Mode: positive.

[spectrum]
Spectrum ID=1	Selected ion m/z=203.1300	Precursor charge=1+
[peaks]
55.0548|30 C4H7+
57.0340|16 C3H5O+
67.0546|11 C5H7+
69.0702|19 C5H9+
81.0701|10 C6H9+
83.0857|100 C6H11+
93.0700|24 C7H9+
111.0805|29 C7H11O+
123.0804|22
129.0910|9 C7H13O2+
151.0757|16 C9H11O2+
169.0859|17 C9H13O3+
187.0968|19 C9H15O4+
203.1279|46 precursor
C10H19O4+; most likely C10H18O4 as [M+H]+. No structure assigned. tR 108 s.

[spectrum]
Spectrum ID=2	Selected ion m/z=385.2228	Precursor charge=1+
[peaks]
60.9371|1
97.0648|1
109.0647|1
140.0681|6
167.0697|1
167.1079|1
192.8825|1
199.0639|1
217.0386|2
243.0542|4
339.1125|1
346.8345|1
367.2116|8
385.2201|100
Precursor loses H2O to 367.2116. tR 109 s.

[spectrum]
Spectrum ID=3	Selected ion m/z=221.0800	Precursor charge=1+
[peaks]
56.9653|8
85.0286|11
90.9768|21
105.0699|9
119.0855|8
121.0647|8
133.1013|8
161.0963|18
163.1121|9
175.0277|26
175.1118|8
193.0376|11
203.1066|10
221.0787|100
By mass alone: 119.0855 C9H11+, 105.0699 C8H9+, 85.0286 C4H5O2+. tR 113 s.

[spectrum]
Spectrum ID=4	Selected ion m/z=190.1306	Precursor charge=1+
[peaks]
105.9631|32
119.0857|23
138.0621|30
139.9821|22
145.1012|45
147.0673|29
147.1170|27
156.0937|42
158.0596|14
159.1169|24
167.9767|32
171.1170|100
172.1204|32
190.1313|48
Composition C13H17O+; not identified further. The selected precursor is its M+1 isotope peak. tR 114 s.

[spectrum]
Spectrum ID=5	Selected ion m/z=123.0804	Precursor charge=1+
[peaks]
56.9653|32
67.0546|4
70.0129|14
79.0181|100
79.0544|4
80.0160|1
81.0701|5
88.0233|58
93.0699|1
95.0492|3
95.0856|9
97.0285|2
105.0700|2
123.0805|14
C8H11O+; most likely C8H10O as [M+H]+. No structure assigned. tR 114 s.

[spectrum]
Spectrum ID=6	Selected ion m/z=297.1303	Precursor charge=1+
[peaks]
84.9600|6
95.0494|7 C6H7O+
95.0856|6 C7H11+
99.0442|10 C5H7O2+
109.0650|6 C7H9O+
123.0805|6
155.0317|11 C5H8NaO4+
165.0896|8 C8H14NaO2+
204.9333|7
232.9280|30
239.1262|5 C11H20NaO4+
250.9385|18
279.1221|7 C13H20NaO5+
297.1309|100 precursor
Ion formula probably C13H22NaO6+. tR 114 s.

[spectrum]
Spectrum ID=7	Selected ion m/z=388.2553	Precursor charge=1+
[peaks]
85.0287|6 C4H5O2+
87.0442|5 C4H7O2+
89.0598|100 C4H9O2+
95.0857|4
123.0805|2
123.1170|6 C9H15+
133.0860|63
149.0962|3
177.1123|15 C8H17O4+
207.1382|6 C13H19O2+
221.1394|2
239.1491|2
283.1753|3
371.2276|22 C16H35O9+
Likely Octaethylene glycol, OCCOCCOCCOCCOCCOCCOCCOCCO (C16H34O9, [M+NH4]+). Class: Organooxygen compounds. tR 115 s.
Chance of each structure for C16H34O9 [M+NH4]+: Octaethylene glycol, OCCOCCOCCOCCOCCOCCOCCOCCO 0.74; not listed 0.26

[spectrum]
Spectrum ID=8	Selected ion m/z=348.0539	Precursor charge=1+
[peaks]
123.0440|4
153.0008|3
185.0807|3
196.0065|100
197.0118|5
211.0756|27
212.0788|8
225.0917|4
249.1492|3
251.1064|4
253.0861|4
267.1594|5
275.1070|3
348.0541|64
Ranked ion formulas (unconfirmed): C16H14NO6S+ 0.37. tR 115 s.

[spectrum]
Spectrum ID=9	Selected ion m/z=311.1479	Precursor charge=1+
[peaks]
71.0493|3 C4H7O+
99.0443|4 C5H7O2+
107.0852|4 C8H11+
123.0801|4
125.0959|4
127.1113|3 C8H15O+
211.0756|24
250.1134|4
251.0880|4 C11H16NaO5+
251.1261|20 C12H20NaO4+
253.0859|5
267.1191|3
293.1345|4
311.1474|100 precursor
Ion formula probably C14H24NaO6+. tR 116 s.

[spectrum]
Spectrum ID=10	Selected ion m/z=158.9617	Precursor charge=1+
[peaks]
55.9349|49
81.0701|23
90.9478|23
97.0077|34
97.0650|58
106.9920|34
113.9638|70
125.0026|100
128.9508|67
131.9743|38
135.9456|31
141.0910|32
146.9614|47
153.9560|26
Likely iron adduct ion: FeC3H5NO3+. tR 116 s.

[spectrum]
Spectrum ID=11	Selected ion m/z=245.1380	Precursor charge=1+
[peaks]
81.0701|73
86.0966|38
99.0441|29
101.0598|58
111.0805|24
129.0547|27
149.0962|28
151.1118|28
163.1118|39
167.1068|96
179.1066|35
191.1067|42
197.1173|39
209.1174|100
Precursor loses 2 H2O to 209.1174, 3 H2O to 191.1067. By mass alone: 101.0598 C5H9O2+, 86.0966 C5H12N+, 81.0701 C6H9+. tR 117 s.

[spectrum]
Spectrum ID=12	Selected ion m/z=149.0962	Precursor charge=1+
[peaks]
56.9654|14
91.0542|26 C7H7+
93.0700|27 C7H9+
99.0034|20
105.0700|23 C8H9+
105.9630|11
107.0856|30 C8H11+
121.0648|15 C8H9O+
121.1012|26
122.0193|75
125.9608|10
131.0858|33 C10H11+
132.0035|14
149.0963|100 precursor
Composition C10H13O+; not identified further. tR 117 s.

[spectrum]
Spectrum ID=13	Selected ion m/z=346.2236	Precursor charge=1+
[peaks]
95.0491|12 C6H7O+
99.0443|38 C5H7O2+
109.0647|13 C7H9O+
121.1012|42
183.1017|25 C10H15O3+
185.0809|13 C9H13O4+
211.0756|87
247.1330|23 C15H19O3+
253.0862|12
265.1436|100 C15H21O4+
275.1070|14
283.1535|94 C15H23O5+
299.1163|16
346.2209|13 precursor
Ion formula probably C17H32NO6+. This scan alone may not settle the call. tR 117 s.

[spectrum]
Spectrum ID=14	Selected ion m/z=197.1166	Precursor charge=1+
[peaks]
73.0287|28 C3H5O2+
93.0700|31 C7H9+
109.0649|34 C7H9O+
109.1013|29 C8H13+
119.0857|32 C9H11+
125.0598|37 C7H9O2+
133.1012|42
137.0961|52 C9H13O+
151.0392|100
151.0756|42 C9H11O2+
151.1118|27 C10H15O+
179.0706|61
179.1065|53 C11H15O2+
197.1161|40 precursor
Composition C11H17O3+; not identified further. tR 117 s.

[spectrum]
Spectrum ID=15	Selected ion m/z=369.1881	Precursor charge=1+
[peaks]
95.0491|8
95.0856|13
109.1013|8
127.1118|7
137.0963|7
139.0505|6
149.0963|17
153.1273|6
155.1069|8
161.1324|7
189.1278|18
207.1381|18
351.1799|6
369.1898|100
Ranked ion formulas (unconfirmed): C17H30NaO7+ 0.43; C14H29N2O9+ 0.18; C15H25N6O5+ 0.15. By mass alone: 161.1324 C12H17+, 155.1069 C9H15O2+, 149.0963 C10H13O+, 139.0505 C6H7N2O2+, 137.0963 C9H13O+, 109.1013 C8H13+, 95.0856 C7H11+. tR 118 s.

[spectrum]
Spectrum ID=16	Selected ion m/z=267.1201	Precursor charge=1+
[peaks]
99.0442|8 C5H7O2+
109.0649|9 C7H9O+
121.1013|5
123.0805|5
145.1014|5 C11H13+
149.0963|7 C10H13O+
167.1068|7 C10H15O2+
173.0963|10 C12H13O+
189.1278|6
191.1067|9 C12H15O2+
209.1175|21 C12H17O3+
231.1383|7
249.1485|13
267.1202|100 precursor
C12H20NaO5+; most likely C12H20O5 as [M+Na]+. No structure assigned. tR 119 s.

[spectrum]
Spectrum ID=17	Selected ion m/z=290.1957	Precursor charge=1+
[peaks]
99.0442|67 C5H7O2+
109.0648|47 C7H9O+
123.0804|45
127.0757|47 C7H11O2+
130.0497|76 C5H8NO3+
139.0390|90 C7H7O3+
165.0914|43
176.0554|53 C6H10NO5+
183.1019|100
195.1016|46 C11H15O3+
209.1177|65 C12H17O3+
227.1279|69 C12H19O4+
237.1123|86
255.1219|66
Ion formula probably C14H28NO5+. This scan alone may not settle the call. tR 119 s.

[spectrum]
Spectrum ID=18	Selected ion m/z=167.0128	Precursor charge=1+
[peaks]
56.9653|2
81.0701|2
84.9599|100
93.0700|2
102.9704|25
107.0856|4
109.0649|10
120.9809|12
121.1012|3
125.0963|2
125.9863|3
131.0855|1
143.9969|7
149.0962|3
Reads as inorganic or metal-containing ion. tR 119 s.

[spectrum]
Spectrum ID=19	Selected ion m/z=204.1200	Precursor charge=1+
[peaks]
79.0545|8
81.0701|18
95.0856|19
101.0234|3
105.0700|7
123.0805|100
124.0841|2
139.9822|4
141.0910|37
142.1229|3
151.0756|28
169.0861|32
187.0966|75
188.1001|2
Not annotated. tR 120 s.

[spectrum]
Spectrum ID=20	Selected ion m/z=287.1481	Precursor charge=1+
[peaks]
95.0491|7 C6H7O+
107.0493|30 C7H7O+
115.0868|7
135.0805|17 C9H11O+
163.0755|53
167.0705|100 C9H11O3+
172.0608|6
183.1019|14 C10H15O3+
193.0858|9 C11H13O3+
195.1017|36 C11H15O3+
207.1381|7 C13H19O2+
211.0966|8 C11H15O4+
213.1124|37 C11H17O4+
251.1758|10
C14H23O6+; most likely C14H22O6 as [M+H]+. No structure assigned. tR 121 s.
Chance of each structure for C14H22O6 [M+H]+: COc1cc(CCCO)cc(OC)c1OC(CO)CO 0.13; not listed 0.87

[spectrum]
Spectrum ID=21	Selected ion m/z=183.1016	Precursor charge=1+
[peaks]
93.0700|17 C7H9+
95.0492|37 C6H7O+
95.0857|21 C7H11+
99.0442|27 C5H7O2+
113.9638|100
123.0442|47 C7H7O2+
123.0805|37
125.0598|40 C7H9O2+
131.9743|50
137.0962|28 C9H13O+
141.9588|17
159.9693|23
165.0913|38 C10H13O2+
183.1022|19 precursor
C10H15O3+; most likely C10H14O3 as [M+H]+. No structure assigned. tR 122 s.

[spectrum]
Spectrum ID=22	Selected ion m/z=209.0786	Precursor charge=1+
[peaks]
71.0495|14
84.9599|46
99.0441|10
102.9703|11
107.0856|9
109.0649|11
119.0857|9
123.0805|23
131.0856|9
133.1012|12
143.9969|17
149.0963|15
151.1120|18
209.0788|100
Ion formula probably C9H14NaO4+. tR 122 s.

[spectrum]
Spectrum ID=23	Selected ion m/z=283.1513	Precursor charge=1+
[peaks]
95.0492|1
99.0441|3 C5H7O2+
109.0648|1
123.0804|1
165.0907|1
205.1221|1
243.0536|1
247.1321|2
251.0857|1
259.0262|1
261.0645|1
265.1410|28 C13H22NaO4+
266.1445|1
283.1511|100 precursor
C13H24NaO5+; most likely C13H24O5 as [M+Na]+. No structure assigned. tR 123 s.

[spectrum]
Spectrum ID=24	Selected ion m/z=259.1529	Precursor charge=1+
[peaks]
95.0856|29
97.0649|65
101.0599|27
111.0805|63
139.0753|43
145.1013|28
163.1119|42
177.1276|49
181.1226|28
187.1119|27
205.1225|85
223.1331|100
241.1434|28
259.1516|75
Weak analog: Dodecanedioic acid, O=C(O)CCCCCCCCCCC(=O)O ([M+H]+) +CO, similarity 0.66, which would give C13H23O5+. Ranked ion formulas (unconfirmed): C13H23O5+ 0.85. The first would be C13H22O5 as [M+H]+. Assuming C13H23O5+: main product ions: 241.1434 C13H21O4+, 223.1331 C13H19O3+, 205.1225 C13H17O2+, 187.1119 C13H15O+, 181.1226 C11H17O2+, 177.1276 C12H17O+, 163.1119 C11H15O+, 145.1013 C11H13+, 139.0753 C8H11O2+, 111.0805 C7H11O+, 101.0599 C5H9O2+, 97.0649 C6H9O+, 95.0856 C7H11+. Precursor loses H2O to 241.1434, 2 H2O to 223.1331, 3 H2O to 205.1225. tR 123 s.

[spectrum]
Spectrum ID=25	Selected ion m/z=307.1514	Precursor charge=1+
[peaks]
99.0441|9 C5H7O2+
101.0598|16 C5H9O2+
143.1068|10 C8H15O2+
149.0963|18 C10H13O+
199.0644|12
207.1381|46 C13H19O2+
208.1413|13
217.0749|10
225.1489|27 C13H21O3+
243.0540|50
243.1592|13 C13H23O4+
261.0644|21
289.1401|11 C15H22NaO4+
307.1517|100 precursor
C15H24NaO5+; most likely C15H24O5 as [M+Na]+. No structure assigned. tR 123 s.

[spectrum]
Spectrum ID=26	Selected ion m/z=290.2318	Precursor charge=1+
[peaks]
81.0701|17 C6H9+
99.0442|21 C5H7O2+
107.0854|16 C8H11+
109.0649|18 C7H9O+
123.0440|53 C7H7O2+
123.0804|22
139.0390|100
143.0943|18
165.0548|20
183.1022|19
209.1191|18
209.1538|51 C13H21O2+
255.1215|17
267.0328|16
Ion formula probably C15H32NO4+. This scan alone may not settle the call. tR 124 s.

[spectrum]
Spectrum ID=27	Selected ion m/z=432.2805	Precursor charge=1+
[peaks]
87.0442|5 C4H7O2+
89.0599|100 C4H9O2+
90.0630|1
107.0704|2
131.0702|2
133.0860|65
134.0891|1
177.1124|17 C8H17O4+
221.1385|2
283.1752|1
327.2030|1
371.2282|2
415.2542|14 C18H39O10+
416.2579|1
Likely Nonaethylene glycol, OCCOCCOCCOCCOCCOCCOCCOCCOCCO (C18H38O10, [M+NH4]+). Class: Organooxygen compounds. tR 126 s.
Chance of each structure for C18H38O10 [M+NH4]+: Nonaethylene glycol, OCCOCCOCCOCCOCCOCCOCCOCCOCCO 0.88; not listed 0.12

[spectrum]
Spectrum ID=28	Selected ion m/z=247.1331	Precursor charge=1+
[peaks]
83.0857|35 C6H11+
95.0492|62 C6H7O+
99.0442|55 C5H7O2+
119.0856|35 C9H11+
123.0805|71
131.0858|31 C10H11+
135.0804|34 C9H11O+
145.1012|35 C11H13+
153.0912|71 C9H13O2+
159.0805|36 C11H11O+
193.1226|49 C12H17O2+
199.1117|82 C14H15O+
211.1333|100
247.1325|80 precursor
Composition C15H19O3+; not identified further. tR 126 s.

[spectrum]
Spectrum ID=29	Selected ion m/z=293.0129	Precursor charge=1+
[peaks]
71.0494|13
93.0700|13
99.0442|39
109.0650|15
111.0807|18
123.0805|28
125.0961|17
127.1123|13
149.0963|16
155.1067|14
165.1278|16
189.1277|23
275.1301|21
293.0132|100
Composition C9H10N4NaO2S2+; not identified further. Another ion of the same compound would help confirm this. tR 126 s.

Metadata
Source: Homo sapiens
Instrument: Q Exactive
Clinical group: healthy
Material: nasal cavity
Extract: ethanol-water (9:1)
Method: C18 positive ESI, Q Exactive
Data set: Amerindians UrbanizationGradient
MassIVE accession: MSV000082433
